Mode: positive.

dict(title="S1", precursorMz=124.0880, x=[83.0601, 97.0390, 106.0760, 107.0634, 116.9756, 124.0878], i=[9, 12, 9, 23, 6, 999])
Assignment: Ion formula probably C6H10N3+. This scan alone may not settle the call. Elutes at 9.8 min.

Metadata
Organism listed for the study: Homo sapiens
Mass spectrometer: maXis
Sample: strain: Enterococcus faecium E417; setting: anaerobic; method: C18 reverse phase, positive ESI, maXis Impact HD; extract: SPE, 100% methanol elution; material: culture supernatant; medium: reinforced clostridial medium
Data set: HMP cultures full set
MassIVE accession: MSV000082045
